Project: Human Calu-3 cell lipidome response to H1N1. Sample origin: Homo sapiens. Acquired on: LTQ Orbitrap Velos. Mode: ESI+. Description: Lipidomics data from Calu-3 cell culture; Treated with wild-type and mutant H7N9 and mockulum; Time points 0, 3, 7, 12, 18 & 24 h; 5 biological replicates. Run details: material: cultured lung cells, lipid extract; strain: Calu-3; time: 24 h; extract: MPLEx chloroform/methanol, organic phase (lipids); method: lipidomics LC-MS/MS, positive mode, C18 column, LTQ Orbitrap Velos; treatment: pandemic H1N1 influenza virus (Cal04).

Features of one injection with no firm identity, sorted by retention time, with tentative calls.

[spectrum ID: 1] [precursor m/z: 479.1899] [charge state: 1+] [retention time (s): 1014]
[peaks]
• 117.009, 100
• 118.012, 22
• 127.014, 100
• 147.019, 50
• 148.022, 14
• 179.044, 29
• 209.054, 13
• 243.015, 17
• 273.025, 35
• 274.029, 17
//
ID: Likely calcium adduct ion: CaC18H35N2O10+. Estimated probability 0.51.

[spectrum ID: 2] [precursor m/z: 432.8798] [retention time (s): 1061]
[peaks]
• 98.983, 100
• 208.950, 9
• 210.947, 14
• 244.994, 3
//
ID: Likely inorganic or metal-containing ion. Estimated probability 0.80.

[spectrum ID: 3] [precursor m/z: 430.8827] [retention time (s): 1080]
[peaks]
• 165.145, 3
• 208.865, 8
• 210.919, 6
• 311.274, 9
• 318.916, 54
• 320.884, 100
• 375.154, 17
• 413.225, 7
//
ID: Likely inorganic or metal-containing ion. Estimated probability 0.80.

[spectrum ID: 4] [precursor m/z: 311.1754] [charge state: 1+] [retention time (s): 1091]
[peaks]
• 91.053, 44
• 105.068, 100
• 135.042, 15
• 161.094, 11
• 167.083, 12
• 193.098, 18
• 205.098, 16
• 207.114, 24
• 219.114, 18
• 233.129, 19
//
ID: Tentative composition C19H23N2O2+. A better scan would help confirm this.

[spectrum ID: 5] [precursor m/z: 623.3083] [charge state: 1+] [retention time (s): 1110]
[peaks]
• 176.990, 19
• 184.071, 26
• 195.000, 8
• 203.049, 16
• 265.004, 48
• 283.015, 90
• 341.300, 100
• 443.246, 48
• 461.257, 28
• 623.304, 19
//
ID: Losses from the precursor: C6H10O5 to 461.257, C6H12O6 to 443.246. No confident formula. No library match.

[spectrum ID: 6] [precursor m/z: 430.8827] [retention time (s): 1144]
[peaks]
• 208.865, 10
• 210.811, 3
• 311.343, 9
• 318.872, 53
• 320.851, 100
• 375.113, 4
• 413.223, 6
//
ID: Likely inorganic or metal-containing ion. A better scan would help confirm this. Estimated probability 0.78.

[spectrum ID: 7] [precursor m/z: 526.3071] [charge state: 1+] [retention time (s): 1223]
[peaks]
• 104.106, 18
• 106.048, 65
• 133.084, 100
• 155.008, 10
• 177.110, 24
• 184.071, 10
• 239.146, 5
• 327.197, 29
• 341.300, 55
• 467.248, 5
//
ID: Tentative composition C33H40N3O3+. A better scan would help confirm this.

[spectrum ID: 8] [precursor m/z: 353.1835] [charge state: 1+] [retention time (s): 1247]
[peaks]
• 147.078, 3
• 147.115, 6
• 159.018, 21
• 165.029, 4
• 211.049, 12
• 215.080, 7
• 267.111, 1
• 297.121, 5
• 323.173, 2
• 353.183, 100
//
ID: Losses from the precursor: CH2O to 323.173, C4H8 to 297.121. No confident formula. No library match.

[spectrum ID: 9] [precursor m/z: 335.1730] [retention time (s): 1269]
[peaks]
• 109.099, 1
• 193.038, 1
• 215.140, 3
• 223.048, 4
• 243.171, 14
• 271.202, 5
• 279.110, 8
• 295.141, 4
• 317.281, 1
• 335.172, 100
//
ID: Losses from the precursor: C4H8 to 279.110. No confident formula. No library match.

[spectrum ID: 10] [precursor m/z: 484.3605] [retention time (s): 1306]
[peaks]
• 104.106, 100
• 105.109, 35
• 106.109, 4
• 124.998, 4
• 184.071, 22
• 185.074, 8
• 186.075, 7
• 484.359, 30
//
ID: Tentative composition C24H53NO6P+. The selected precursor is its M+2 isotope peak.

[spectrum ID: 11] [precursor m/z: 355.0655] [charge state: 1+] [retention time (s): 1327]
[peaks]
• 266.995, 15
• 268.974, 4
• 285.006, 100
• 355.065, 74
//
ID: Likely siloxane background ion. Estimated probability 0.95.

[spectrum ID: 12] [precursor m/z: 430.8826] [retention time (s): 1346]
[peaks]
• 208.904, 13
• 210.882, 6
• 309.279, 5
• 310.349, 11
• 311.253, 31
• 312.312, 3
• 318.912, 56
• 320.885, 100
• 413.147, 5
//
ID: Likely inorganic or metal-containing ion. Estimated probability 0.80.

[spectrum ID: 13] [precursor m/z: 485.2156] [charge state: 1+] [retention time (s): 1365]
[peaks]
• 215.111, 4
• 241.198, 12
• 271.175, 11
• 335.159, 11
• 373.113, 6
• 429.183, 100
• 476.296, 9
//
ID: Tentative composition C25H34NaO8+. A better scan would help confirm this. Much of the strong signal is not assigned to this ion.

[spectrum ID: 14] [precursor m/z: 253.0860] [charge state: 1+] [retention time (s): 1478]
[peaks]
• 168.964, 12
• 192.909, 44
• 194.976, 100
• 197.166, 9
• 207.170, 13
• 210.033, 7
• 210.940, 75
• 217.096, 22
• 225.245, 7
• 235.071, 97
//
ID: Tentative composition C16H13O3+. Much of the strong signal is not assigned to this ion.

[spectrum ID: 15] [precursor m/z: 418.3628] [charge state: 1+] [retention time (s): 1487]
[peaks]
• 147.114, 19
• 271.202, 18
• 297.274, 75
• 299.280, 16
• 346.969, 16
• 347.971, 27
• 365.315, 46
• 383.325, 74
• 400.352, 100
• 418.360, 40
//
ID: Losses from the precursor: H2O to 400.352, H2O + NH3 to 383.325. No confident formula. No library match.

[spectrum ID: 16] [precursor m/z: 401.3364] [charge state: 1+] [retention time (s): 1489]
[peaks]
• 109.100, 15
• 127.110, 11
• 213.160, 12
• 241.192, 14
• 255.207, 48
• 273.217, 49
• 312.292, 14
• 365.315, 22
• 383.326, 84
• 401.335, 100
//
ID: Losses from the precursor: H2O to 383.326, 2 H2O to 365.315. Ranked ion formulas (unconfirmed): C22H45N2O4+ (score 0.78, explains 51%). The first would be C22H44N2O4 as [M+H]+. Under C22H45N2O4+: assigned ions: 383.326 C22H43N2O3+, 365.315 C22H41N2O2+, 273.217 C14H29N2O3+, 255.207 C14H27N2O2+, 241.192 C13H25N2O2+, 213.160 C11H21N2O2+. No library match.

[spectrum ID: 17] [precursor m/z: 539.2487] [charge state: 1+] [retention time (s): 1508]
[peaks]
• 107.048, 40
• 117.068, 4
• 121.063, 3
• 131.047, 4
• 131.084, 12
• 133.063, 4
• 145.063, 4
• 159.078, 100 = C9H12NaO+
• 175.013, 24
• 231.075, 12
//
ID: [M+Na]+ of C29H35F3N2O3, probably Siponimod, CCc1cc(C(C)=NOCc2ccc(C3CCCCC3)c(C(F)(F)F)c2)ccc1CN1CC(C(=O)O)C1. Likely class: Benzene and substituted derivatives. A better scan would help confirm this. Estimated probability 0.82.
Chance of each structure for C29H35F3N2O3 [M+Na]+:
  Siponimod, CCc1cc(C(C)=NOCc2ccc(C3CCCCC3)c(C(F)(F)F)c2)ccc1CN1CC(C(=O)O)C1: 0.82
  not listed: 0.18

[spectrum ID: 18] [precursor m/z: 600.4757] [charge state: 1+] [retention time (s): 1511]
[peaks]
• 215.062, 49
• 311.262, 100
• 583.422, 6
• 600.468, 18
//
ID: Ranked ion formulas (unconfirmed): C34H67NO5P+ (score 0.26, explains 72%). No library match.

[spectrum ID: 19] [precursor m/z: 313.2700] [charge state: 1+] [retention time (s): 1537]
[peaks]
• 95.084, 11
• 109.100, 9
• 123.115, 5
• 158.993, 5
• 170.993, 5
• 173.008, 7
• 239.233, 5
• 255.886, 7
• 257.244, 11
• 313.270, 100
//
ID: No confident formula. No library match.

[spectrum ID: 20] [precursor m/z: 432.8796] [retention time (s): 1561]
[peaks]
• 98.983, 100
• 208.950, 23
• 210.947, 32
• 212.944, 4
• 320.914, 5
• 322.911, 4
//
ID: Likely inorganic or metal-containing ion. Estimated probability 0.80.

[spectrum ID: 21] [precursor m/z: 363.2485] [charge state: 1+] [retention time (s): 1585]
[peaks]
• 91.053, 17
• 95.084, 9
• 109.100, 16
• 123.078, 7 = C6H12NaO+
• 123.115, 8
• 149.021, 100 = C6H6NaO3+
• 157.099, 11
• 251.043, 7
• 322.847, 11
• 345.210, 7
//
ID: C20H36NaO4+; most likely C20H36O4 as [M+Na]+. No structure assigned. A better scan would help confirm this. Estimated probability 0.79.
Chance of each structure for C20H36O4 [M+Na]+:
  Bis(2-ethylhexyl), CCCCC(CC)COC(=O)C=CC(=O)OCC(CC)CCCC: 0.30
  bis(6-methylheptyl) (Z)-but-2-enedioate, CC(C)CCCCCOC(=O)C=CC(=O)OCCCCCC(C)C: 0.13
  2-Butenedioic acid (2Z)-, dioctyl ester, CCCCCCCCOC(=O)C=CC(=O)OCCCCCCCC: 0.08
  not listed: 0.49

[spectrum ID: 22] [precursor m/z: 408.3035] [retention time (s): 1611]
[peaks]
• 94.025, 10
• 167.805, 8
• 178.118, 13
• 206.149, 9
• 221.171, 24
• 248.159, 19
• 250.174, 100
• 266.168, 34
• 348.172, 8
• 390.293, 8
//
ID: Ranked ion formulas (unconfirmed): C23H42N3OS+ (score 0.17, explains 42%). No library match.

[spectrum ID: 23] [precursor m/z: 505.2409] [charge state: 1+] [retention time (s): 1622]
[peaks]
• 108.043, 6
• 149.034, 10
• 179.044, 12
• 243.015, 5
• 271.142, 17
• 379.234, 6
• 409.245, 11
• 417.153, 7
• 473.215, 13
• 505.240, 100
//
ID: Losses from the precursor: CH4O to 473.215. No confident formula. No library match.

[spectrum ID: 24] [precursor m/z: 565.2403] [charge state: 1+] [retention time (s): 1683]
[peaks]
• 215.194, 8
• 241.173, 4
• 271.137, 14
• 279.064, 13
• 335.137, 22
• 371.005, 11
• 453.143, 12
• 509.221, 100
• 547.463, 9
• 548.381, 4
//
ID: Tentative composition C30H38NaO9+.

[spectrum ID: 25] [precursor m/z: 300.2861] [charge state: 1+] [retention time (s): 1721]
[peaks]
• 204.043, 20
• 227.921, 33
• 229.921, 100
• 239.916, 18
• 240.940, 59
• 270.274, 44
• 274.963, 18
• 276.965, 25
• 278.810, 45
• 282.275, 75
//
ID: Losses from the precursor: H2O to 282.275, CH2O to 270.274. No confident formula. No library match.

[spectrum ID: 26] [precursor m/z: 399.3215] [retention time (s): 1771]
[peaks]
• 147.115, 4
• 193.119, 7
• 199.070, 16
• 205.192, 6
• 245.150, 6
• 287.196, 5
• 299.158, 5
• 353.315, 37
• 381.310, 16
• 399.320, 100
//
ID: Losses from the precursor: H2O to 381.310, CH2O2 to 353.315. No confident formula. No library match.

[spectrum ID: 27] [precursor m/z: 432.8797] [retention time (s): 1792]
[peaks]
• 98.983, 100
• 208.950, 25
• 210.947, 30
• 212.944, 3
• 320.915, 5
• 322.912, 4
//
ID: Likely inorganic or metal-containing ion. Estimated probability 0.80.

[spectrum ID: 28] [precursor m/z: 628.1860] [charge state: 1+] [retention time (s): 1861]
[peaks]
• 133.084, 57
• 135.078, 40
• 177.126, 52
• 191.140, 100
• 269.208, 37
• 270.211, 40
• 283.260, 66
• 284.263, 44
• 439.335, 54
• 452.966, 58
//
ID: Tentative composition C27H34NO16+. A better scan would help confirm this. Much of the strong signal is not assigned to this ion.

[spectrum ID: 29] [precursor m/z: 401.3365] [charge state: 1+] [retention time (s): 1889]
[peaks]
• 97.064, 25
• 149.094, 6
• 177.125, 37
• 207.208, 7
• 257.187, 9 = C13H25N2O3+
• 271.202, 9 = C14H27N2O3+
• 311.290, 9
• 365.315, 18 = C22H41N2O2+ (2 H2O lost)
• 383.326, 94 = C22H43N2O3+ (H2O lost)
• 401.336, 100 = precursor
//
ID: Tentative composition C22H45N2O4+. A better scan would help confirm this. Estimated probability 0.72.

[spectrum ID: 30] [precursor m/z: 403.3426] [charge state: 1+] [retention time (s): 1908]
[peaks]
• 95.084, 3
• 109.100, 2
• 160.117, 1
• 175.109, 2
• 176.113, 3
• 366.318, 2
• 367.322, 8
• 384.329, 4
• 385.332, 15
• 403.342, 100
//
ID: Losses from the precursor: H2O to 385.332, 2 H2O to 367.322. Ranked ion formulas (unconfirmed): C23H47O5+ (score 0.74, explains 27%). The first would be C23H46O5 as [M+H]+. Under C23H47O5+: assigned ions: 385.332 C23H45O4+, 367.322 C23H43O3+. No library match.

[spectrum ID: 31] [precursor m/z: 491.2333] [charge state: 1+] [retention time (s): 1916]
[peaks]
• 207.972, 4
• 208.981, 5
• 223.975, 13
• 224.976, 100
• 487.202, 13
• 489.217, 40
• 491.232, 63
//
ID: Tentative composition C32H31N2O3+. A better scan would help confirm this. Much of the strong signal is not assigned to this ion.

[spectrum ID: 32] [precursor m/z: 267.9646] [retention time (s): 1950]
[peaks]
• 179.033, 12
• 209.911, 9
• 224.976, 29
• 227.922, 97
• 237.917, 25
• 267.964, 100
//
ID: Likely inorganic or metal-containing ion. Estimated probability 0.80.

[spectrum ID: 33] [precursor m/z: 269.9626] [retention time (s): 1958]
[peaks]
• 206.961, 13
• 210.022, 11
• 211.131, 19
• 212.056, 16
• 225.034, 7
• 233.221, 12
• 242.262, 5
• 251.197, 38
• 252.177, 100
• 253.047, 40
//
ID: Likely inorganic or metal-containing ion. A better scan would help confirm this. Estimated probability 0.78.

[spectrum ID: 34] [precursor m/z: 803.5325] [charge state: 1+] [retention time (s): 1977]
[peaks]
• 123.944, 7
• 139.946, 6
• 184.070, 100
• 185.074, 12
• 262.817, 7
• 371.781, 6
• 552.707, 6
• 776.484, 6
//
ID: Tentative composition C45H76N2O8P+.
